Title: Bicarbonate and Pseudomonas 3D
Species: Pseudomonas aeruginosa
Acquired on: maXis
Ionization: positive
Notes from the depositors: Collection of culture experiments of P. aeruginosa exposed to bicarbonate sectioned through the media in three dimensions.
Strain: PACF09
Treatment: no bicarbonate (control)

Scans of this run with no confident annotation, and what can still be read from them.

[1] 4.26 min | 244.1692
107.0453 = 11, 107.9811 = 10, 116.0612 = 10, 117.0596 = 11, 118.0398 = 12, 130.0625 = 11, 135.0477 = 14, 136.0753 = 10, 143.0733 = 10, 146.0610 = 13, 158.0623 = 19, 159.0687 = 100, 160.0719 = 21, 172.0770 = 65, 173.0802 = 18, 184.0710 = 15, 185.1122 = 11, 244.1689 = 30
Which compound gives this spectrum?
C16H22NO+; most likely C16H21NO as [M+H]+. No structure assigned.

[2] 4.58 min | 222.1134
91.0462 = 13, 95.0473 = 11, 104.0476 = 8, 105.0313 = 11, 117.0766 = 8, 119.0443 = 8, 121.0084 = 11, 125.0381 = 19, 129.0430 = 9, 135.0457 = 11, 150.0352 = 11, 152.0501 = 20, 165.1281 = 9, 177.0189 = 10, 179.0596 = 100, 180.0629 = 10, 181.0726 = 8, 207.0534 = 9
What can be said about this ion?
Best ion formula, uncertain: C12H16NO3+. Much of the strong signal is not assigned to this ion.

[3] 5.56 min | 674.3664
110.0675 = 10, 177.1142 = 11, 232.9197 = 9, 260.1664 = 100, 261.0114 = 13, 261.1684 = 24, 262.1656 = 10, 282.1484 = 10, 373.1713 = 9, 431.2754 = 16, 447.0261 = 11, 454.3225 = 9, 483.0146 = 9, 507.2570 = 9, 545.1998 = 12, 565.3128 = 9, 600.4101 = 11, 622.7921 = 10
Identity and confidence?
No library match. Ranked ion formulas (unconfirmed): C33H57NO11P+, score 0.19.

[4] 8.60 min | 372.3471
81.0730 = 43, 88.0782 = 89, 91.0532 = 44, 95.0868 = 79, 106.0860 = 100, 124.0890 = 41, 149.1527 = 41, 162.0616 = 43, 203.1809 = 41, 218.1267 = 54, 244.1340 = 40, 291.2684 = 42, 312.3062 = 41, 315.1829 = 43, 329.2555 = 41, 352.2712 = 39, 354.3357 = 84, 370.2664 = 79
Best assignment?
Ion formula C22H46NO3+; adduct and structure open. Much of the strong signal is not assigned to this ion.

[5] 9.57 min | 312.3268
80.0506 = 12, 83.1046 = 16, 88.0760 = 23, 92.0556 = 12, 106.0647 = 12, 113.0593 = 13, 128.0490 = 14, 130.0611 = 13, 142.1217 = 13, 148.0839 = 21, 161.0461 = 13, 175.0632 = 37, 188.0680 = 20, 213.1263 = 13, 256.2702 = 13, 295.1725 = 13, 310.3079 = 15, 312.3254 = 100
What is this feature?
Best ion formula, uncertain: C20H42NO+. This spectrum alone may not be enough to confirm it. Much of the strong signal is not assigned to this ion.

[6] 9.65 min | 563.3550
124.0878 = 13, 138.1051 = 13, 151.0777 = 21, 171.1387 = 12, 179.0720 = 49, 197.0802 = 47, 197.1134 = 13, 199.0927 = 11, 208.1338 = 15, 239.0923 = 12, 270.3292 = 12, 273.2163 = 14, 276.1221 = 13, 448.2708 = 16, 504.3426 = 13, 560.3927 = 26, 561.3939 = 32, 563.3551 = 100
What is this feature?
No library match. No confident formula. Small ions: 171.1387 C10H19O2+.

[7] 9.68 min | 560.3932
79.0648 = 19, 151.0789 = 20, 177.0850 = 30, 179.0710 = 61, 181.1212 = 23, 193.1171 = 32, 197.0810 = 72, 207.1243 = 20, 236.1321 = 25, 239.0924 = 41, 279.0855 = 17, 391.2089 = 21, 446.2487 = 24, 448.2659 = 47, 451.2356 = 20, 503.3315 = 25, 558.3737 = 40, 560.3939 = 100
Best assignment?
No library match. No confident formula.

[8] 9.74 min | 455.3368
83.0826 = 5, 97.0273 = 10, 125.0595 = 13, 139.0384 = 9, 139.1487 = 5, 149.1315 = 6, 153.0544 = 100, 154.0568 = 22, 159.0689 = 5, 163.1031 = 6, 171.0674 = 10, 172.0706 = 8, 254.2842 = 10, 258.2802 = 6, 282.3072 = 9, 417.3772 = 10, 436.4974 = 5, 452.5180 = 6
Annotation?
Best ion formula, uncertain: C26H47O6+. Another ion of the same compound would help confirm this. Confidence 0.70.
Peaks: m/z 97.0273 C5H5O2+; m/z 125.0595 C7H9O2+; m/z 139.0384 C7H7O3+; m/z 139.1487 C10H19+; m/z 149.1315 C11H17+; m/z 153.0544 C8H9O3+

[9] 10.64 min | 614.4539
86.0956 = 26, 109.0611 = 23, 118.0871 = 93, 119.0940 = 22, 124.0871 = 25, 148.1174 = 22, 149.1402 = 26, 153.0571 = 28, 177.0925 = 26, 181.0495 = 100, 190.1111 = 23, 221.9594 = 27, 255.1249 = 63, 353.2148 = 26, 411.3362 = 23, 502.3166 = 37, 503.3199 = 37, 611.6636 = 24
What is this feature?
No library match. No confident formula. Small ions: 149.1402 C5H17N4O+, 118.0871 C5H12NO2+, 86.0956 C5H12N+.

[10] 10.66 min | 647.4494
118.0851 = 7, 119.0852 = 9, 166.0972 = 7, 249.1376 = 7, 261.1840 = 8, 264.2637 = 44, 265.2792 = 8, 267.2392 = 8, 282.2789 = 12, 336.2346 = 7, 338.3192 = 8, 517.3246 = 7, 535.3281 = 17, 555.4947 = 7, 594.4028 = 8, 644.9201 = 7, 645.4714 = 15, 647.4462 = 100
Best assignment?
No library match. No confident formula. Small ions: 119.0852 C9H11+, 118.0851 C5H12NO2+.

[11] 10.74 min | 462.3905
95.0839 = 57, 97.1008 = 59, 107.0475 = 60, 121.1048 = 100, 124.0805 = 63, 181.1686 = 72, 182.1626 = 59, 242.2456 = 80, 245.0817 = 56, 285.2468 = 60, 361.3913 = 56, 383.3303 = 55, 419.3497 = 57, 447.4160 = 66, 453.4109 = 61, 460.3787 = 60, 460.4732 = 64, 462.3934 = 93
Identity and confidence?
Best ion formula, uncertain: C27H53NNaO3+. Another ion of the same compound would help confirm this. Much of the strong signal is not assigned to this ion.

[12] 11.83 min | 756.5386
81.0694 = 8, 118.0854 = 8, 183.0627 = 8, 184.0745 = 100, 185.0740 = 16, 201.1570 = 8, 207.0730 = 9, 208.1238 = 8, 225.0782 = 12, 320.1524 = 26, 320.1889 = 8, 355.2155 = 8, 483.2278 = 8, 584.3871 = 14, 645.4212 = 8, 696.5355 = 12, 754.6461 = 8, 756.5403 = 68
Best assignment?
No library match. No confident formula. Small ions: 118.0854 C5H12NO2+, 81.0694 C6H9+.
